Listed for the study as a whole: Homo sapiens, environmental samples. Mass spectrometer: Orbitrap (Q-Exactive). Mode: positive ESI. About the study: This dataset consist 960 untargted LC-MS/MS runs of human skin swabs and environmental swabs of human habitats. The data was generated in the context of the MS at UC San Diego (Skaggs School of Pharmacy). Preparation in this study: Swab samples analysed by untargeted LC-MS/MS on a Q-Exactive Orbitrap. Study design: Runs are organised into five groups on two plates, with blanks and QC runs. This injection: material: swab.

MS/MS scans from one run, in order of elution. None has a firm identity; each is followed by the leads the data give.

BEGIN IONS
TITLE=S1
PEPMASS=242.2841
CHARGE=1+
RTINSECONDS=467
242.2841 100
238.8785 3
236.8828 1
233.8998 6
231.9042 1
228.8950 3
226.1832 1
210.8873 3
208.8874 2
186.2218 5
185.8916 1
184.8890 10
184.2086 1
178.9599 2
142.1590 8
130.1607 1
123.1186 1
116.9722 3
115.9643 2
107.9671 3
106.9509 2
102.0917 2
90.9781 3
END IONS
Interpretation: Tentative composition C16H36N+.

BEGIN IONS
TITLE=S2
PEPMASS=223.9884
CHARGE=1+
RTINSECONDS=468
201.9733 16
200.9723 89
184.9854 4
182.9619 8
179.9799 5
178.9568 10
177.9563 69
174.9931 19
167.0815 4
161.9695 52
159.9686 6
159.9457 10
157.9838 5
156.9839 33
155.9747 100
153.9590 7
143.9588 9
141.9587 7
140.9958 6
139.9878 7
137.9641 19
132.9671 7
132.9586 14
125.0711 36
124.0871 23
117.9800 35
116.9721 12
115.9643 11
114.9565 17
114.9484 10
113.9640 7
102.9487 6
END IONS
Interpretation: Reads as inorganic or metal-containing ion.

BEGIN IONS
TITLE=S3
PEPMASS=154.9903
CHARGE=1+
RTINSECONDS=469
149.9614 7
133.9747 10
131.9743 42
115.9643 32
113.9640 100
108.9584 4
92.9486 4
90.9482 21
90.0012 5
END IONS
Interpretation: Reads as inorganic or metal-containing ion.

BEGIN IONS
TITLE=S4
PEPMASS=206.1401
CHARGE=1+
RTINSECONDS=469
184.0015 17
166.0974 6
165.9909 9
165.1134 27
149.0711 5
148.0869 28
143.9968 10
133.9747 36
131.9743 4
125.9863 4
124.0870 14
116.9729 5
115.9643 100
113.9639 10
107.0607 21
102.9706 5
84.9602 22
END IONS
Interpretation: Ion formula C10H16N5+; adduct and structure open. A better scan would help confirm this. Much of the strong signal is not assigned to this ion.

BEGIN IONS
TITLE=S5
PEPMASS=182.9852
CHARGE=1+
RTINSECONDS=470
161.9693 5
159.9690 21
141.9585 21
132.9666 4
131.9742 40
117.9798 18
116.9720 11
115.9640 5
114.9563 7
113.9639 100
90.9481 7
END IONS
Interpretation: Reads as inorganic or metal-containing ion.

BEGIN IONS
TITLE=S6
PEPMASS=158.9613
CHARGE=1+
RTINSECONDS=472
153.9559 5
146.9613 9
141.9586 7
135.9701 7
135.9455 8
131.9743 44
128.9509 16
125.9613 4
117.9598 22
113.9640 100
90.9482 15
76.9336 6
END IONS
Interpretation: Reads as inorganic or metal-containing ion.

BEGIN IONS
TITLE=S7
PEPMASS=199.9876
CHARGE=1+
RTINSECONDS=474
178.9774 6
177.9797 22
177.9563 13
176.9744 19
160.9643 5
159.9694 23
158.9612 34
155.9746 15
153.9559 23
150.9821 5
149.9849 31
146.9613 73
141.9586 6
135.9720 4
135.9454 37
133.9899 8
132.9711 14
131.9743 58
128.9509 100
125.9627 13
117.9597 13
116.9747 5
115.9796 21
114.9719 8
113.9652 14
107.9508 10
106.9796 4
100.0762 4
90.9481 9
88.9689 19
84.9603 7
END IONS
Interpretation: Reads as inorganic or metal-containing ion.

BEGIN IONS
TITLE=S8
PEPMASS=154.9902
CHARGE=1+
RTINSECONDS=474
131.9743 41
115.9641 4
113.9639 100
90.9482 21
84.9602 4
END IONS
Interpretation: Reads as inorganic or metal-containing ion.

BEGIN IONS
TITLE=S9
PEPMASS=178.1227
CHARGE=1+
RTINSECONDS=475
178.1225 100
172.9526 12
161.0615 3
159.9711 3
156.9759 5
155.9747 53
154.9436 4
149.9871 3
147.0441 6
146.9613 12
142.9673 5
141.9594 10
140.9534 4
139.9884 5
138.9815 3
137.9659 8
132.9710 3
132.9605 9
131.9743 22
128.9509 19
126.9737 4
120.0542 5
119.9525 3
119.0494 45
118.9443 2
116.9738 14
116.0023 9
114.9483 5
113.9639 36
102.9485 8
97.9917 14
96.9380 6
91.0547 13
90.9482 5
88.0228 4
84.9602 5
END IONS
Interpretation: Tentative composition C11H16NO+. Much of the strong signal is not assigned to this ion.

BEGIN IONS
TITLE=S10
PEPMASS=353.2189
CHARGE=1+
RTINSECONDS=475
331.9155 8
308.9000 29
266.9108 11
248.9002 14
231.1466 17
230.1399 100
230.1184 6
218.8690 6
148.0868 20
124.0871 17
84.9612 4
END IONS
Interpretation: Likely magnesium adduct ion: MgC13H35N3O4S+.

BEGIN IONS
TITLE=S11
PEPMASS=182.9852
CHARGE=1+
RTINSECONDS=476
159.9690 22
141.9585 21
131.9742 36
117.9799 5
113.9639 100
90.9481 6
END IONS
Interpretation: Reads as inorganic or metal-containing ion.

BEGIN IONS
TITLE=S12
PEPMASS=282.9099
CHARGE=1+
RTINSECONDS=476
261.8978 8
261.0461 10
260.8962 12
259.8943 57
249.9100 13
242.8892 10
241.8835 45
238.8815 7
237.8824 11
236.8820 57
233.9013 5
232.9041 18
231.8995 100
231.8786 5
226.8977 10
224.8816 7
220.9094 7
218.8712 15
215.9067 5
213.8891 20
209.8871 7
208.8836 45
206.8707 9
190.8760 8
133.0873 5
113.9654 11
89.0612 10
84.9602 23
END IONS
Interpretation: Reads as inorganic or metal-containing ion.

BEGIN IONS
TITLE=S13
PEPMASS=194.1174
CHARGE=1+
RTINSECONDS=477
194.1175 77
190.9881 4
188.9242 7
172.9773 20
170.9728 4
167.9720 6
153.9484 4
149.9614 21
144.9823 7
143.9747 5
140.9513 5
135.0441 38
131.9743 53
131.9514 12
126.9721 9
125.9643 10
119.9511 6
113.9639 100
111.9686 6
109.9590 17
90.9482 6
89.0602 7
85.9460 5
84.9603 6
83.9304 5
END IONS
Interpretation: Tentative composition C11H16NO2+. Much of the strong signal is not assigned to this ion.

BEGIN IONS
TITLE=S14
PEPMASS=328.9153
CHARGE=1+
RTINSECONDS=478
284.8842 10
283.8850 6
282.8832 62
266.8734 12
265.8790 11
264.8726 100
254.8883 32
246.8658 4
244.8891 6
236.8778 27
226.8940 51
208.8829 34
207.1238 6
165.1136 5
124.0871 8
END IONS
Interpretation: Reads as inorganic or metal-containing ion.

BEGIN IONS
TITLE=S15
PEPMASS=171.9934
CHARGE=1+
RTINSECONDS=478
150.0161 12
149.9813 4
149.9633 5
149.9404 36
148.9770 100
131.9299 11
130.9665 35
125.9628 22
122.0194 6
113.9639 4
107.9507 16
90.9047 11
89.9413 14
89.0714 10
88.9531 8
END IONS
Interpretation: Reads as inorganic or metal-containing ion.
